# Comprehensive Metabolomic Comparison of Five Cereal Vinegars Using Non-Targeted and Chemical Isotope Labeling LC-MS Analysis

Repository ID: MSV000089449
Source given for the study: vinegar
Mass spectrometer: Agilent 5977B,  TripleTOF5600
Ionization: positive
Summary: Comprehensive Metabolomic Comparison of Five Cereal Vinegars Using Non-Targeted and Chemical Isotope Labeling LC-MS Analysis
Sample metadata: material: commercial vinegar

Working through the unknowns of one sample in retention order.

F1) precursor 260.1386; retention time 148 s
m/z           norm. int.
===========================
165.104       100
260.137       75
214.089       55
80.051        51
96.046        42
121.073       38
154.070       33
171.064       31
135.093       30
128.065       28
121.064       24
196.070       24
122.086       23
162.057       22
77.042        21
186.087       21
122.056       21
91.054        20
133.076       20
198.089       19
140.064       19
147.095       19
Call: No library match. No confident formula. Low-mass fragments fit 133.076 C8H9N2+.

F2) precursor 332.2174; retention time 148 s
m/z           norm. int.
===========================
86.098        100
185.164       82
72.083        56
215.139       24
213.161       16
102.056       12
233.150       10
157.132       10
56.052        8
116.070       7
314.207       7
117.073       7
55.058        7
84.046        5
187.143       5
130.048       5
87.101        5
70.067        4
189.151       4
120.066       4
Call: Composition C15H30N3O5+; not identified further. This scan alone may not settle the call.

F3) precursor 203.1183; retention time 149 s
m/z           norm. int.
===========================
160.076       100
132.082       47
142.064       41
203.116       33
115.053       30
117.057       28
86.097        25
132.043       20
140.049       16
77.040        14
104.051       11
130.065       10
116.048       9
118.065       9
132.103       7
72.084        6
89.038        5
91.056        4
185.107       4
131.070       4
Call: [M+H]+ of C12H14N2O; a weak lead is 2'-methylspiro[1H-indole-3,3'-pyrrolidine]-2-one, CC1NCCC12C(=O)Nc1ccccc12 or something close to it. Confidence 0.51.
Fragment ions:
- 203.116 = C12H15N2O+ precursor
- 185.107 = C12H13N2+ (H2O lost)
- 160.076 = C10H10NO+ (C2H5N lost)
- 142.064 = C10H8N+ (C2H7NO lost)
- 140.049 = C10H6N+ (C2H9NO lost)
- 132.082 = C9H10N+ (C3H5NO lost)
- 130.065 = C9H8N+ (C3H7NO lost)
- 118.065 = C8H8N+ (C4H7NO lost)
- 117.057 = C8H7N+•
- 115.053 = C9H7+ (C3H8N2O lost)
- 104.051 = C7H6N+ (C5H9NO lost)
- 89.038 = C7H5+
Possible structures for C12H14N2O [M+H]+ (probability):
- 26% 2'-methylspiro[1H-indole-3,3'-pyrrolidine]-2-one, CC1NCCC12C(=O)Nc1ccccc12
- 74% none of these

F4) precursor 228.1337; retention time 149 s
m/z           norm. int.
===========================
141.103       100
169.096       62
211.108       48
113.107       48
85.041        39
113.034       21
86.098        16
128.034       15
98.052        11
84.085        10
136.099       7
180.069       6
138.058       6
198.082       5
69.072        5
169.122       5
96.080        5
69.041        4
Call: Ion C10H18N3O3+, likely [M+H]+ of C10H17N3O3; structure open. Confidence 0.86.
Fragment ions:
- 211.108 = C10H15N2O3+ (NH3 lost)
- 169.096 = C8H13N2O2+ (C2H5NO lost)
- 141.103 = C7H13N2O+ (C3H5NO2 lost)
- 128.034 = C5H6NO3+
- 113.107 = C6H13N2+
- 113.034 = C4H5N2O2+
- 96.080 = C6H10N+
Possible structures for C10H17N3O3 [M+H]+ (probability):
- 39% Cordycedipeptide A, CCC(C)C1NC(=O)C(CC(N)=O)NC1=O
- 20% CC(C)CC1NC(=O)C(CC(N)=O)NC1=O
- 41% none of these

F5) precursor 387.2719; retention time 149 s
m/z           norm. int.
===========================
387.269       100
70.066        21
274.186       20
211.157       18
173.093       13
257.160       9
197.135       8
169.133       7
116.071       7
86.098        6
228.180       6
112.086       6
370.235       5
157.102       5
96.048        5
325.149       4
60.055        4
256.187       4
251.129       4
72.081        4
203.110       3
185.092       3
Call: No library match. No confident formula. Low-mass fragments fit 157.102 C12H13+, 116.071 C5H10NO2+, 72.081 C4H10N+, 70.066 C4H8N+. Often a marker: 70.066 (proline immonium); isomers are possible.

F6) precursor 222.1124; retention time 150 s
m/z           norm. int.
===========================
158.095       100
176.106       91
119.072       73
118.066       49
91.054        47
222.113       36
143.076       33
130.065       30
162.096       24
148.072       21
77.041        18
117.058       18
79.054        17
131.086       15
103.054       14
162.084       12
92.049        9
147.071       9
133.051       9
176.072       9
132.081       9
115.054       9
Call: Composition C12H16NO3+; not identified further.

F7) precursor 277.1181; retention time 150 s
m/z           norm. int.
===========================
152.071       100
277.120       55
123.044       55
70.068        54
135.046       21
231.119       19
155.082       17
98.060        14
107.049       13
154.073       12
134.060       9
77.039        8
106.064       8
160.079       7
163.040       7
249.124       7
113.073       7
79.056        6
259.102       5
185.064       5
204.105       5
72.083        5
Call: [M+H]+ of C14H16N2O4; a weak lead is JS-3, O=C1NC(Cc2ccc(O)c(O)c2)C(=O)N2CCCC12 or something close to it. Likely class: Carboxylic acids and derivatives. Confidence 0.61.
Fragment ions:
- 277.120 = C14H17N2O4+ precursor
- 249.124 = C13H17N2O3+ (CO lost)
- 163.040 = C9H7O3+
- 155.082 = C7H11N2O2+
- 152.071 = C8H10NO2+
- 134.060 = C8H8NO+
- 123.044 = C7H7O2+
- 107.049 = C7H7O+
- 106.064 = C7H8N+
- 98.060 = C5H8NO+
- 77.039 = C6H5+
Possible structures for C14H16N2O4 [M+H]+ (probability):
- 61% JS-3, O=C1NC(Cc2ccc(O)c(O)c2)C(=O)N2CCCC12
- 39% none of these

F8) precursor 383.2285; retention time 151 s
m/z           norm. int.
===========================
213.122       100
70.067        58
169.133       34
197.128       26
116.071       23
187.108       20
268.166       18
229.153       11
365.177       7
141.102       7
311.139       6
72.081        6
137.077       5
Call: Ion C18H31N4O5+, likely [M+H]+ of C18H30N4O5; structure open.

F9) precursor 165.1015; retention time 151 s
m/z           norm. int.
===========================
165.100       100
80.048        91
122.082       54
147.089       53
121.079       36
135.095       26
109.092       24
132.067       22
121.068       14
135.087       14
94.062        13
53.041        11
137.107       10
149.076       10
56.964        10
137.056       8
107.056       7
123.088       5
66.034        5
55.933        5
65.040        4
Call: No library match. No confident formula. Losses from the precursor: CO to 137.107. Low-mass fragments fit 122.082 C4H12NO3+, 66.034 C4H4N+.

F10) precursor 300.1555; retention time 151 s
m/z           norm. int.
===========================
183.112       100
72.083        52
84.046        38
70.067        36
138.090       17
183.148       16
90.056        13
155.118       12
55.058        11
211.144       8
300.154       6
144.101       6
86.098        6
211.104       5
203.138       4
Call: Tentative composition C13H22N3O5+. This ion alone may not settle the call. Confidence 0.83.
Fragment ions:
- 300.154 = C13H22N3O5+ precursor
- 211.144 = C11H19N2O2+ (C2H3NO3 lost)
- 203.138 = C9H19N2O3+ (C4H3NO2 lost)
- 183.112 = C9H15N2O2+
- 155.118 = C8H15N2O+
- 144.101 = C7H14NO2+
- 90.056 = C3H8NO2+
- 84.046 = C4H6NO+

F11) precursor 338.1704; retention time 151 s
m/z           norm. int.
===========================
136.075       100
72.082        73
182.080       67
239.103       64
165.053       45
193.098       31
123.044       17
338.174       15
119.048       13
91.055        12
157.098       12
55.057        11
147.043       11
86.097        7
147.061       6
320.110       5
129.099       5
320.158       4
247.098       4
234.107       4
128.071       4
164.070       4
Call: [M+H]+ of C16H23N3O5; a weak lead is Val-Gly-Tyr, CC(C)C(N)C(=O)NCC(=O)NC(Cc1ccc(O)cc1)C(=O)O or something close to it. Confidence 0.63.
Fragment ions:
- 338.174 = C16H24N3O5+ precursor
- 247.098 = C14H15O4+ (C2H9N3O lost)
- 239.103 = C11H15N2O4+ (C5H9NO lost)
- 193.098 = C10H13N2O2+
- 165.053 = C7H7N3O2+•
- 164.070 = C9H10NO2+
- 157.098 = C7H13N2O2+
- 147.043 = C9H7O2+
- 136.075 = C8H10NO+
- 128.071 = C6H10NO2+
- 123.044 = C7H7O2+
- 119.048 = C6H5N3+•
- 91.055 = C7H7+
- 86.097 = C5H12N+
Possible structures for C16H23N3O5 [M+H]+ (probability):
- 63% Val-Gly-Tyr, CC(C)C(N)C(=O)NCC(=O)NC(Cc1ccc(O)cc1)C(=O)O
- 37% none of these

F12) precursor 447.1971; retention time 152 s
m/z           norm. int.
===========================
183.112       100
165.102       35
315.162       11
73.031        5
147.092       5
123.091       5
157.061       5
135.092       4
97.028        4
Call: Tentative composition C19H31N2O10+. Confidence 0.55.
Fragment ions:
- 183.112 = C9H15N2O2+
- 165.102 = C9H13N2O+
- 157.061 = C6H9N2O3+
- 147.092 = C9H11N2+
- 135.092 = C8H11N2+
- 97.028 = C5H5O2+

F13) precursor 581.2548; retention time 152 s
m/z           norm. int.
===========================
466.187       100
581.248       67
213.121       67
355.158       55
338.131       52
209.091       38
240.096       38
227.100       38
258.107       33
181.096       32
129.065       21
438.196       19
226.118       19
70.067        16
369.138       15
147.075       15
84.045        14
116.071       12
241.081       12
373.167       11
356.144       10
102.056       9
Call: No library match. No confident formula. Low-mass fragments fit 129.065 C5H9N2O2+, 116.071 C5H10NO2+, 102.056 C4H8NO2+, 84.045 C4H6NO+.

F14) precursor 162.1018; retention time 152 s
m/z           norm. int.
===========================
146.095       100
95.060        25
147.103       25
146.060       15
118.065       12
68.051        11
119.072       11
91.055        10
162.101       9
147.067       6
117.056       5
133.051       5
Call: Composition C9H12N3+; not identified further. Possibly formed in the source. Much of the strong signal is not assigned to this ion.

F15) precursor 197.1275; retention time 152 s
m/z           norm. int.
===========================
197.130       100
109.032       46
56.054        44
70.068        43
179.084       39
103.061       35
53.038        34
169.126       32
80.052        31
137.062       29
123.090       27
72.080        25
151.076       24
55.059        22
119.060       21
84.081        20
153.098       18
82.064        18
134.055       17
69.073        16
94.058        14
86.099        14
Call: Tentative composition C10H17N2O2+. This ion alone may not settle the call. Much of the strong signal is not assigned to this ion.

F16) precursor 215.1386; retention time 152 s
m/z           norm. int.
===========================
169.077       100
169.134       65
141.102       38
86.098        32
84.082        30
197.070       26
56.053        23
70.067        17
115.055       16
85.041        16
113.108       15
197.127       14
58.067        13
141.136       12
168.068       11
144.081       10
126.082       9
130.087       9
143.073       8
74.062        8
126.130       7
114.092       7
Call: Ion C10H19N2O3+, likely [M+H]+ of C10H18N2O3; structure open.

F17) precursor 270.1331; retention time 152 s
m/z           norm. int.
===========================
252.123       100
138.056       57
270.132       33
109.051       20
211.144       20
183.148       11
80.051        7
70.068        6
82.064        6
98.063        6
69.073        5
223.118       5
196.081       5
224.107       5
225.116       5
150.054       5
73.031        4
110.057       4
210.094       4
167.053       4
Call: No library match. No confident formula. Losses from the precursor: H2O to 252.123. Low-mass fragments fit 138.056 C7H8NO2+.

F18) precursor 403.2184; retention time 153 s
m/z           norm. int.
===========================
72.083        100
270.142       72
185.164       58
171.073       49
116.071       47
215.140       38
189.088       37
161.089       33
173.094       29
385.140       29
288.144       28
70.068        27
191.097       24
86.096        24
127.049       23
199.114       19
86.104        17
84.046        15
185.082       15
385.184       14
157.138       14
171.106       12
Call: Tentative composition C17H31N4O7+. Confidence 0.56.
Fragment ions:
- 385.184 = C17H27N3O7+•
- 288.144 = C13H22NO6+
- 215.140 = C10H19N2O3+
- 189.088 = C7H13N2O4+
- 173.094 = C7H13N2O3+
- 116.071 = C5H10NO2+
- 86.096 = C5H12N+

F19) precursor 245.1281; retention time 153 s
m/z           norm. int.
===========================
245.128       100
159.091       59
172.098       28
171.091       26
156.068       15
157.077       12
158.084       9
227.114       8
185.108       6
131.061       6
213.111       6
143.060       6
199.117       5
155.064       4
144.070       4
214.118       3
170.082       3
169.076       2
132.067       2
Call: Ion C14H17N2O2+, likely [M+H]+ of C14H16N2O2; structure open. Confidence 0.83.
Fragment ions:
- 245.128 = C14H17N2O2+ precursor
- 185.108 = C12H13N2+ (C2H4O2 lost)
- 171.091 = C11H11N2+ (C3H6O2 lost)
- 169.076 = C11H9N2+ (C3H8O2 lost)
- 159.091 = C10H11N2+ (C4H6O2 lost)
- 158.084 = C10H10N2+•
- 157.077 = C10H9N2+ (C4H8O2 lost)
- 156.068 = C10H8N2+•
- 143.060 = C9H7N2+
- 131.061 = C8H7N2+

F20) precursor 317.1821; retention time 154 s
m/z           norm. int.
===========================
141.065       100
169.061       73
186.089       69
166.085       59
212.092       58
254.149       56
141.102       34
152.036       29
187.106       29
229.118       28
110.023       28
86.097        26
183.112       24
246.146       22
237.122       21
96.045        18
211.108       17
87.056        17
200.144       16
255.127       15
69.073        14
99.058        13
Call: Ion C13H25N4O5+, likely [M+H]+ of C13H24N4O5; structure open. Confidence 0.88.
Fragment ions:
- 254.149 = C12H20N3O3+ (CH5NO2 lost)
- 246.146 = C10H20N3O4+ (C3H5NO lost)
- 237.122 = C12H17N2O3+ (CH8N2O2 lost)
- 229.118 = C10H17N2O4+ (C3H8N2O lost)
- 212.092 = C10H14NO4+
- 211.108 = C10H15N2O3+
- 183.112 = C9H15N2O2+
- 169.061 = C7H9N2O3+
- 141.102 = C7H13N2O+
- 110.023 = C5H4NO2+
- 96.045 = C5H6NO+
- 87.056 = C3H7N2O+
- 86.097 = C5H12N+
Possible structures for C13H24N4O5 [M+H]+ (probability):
- 10% Ala-Asn-Ile, CCC(C)C(NC(=O)C(CC(N)=O)NC(=O)C(C)N)C(=O)O
- 4% Ala-Asn-Leu, CC(C)CC(NC(=O)C(CC(N)=O)NC(=O)C(C)N)C(=O)O
- 86% none of these

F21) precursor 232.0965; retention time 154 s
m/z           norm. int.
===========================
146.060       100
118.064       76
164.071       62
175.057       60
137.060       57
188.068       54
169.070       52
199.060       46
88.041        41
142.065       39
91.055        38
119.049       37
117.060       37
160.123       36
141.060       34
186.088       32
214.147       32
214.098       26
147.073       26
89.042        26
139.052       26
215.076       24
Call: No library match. Ranked ion formulas (unconfirmed): C13H14NO3+, score 0.73. The first would be C13H13NO3 as [M+H]+. Under C13H14NO3+: peaks explained: 164.071 C9H10NO2+, 146.060 C9H8NO+, 142.065 C10H8N+, 137.060 C8H9O2+, 119.049 C8H7O+, 118.064 C8H8N+, 91.055 C7H7+.

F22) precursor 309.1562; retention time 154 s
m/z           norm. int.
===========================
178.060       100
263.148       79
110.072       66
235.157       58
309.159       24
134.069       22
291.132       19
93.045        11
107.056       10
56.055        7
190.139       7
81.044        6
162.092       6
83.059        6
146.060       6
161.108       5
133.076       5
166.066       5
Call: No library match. No confident formula. Losses from the precursor: C2H2O3 to 235.157. Low-mass fragments fit 81.044 C4H5N2+.
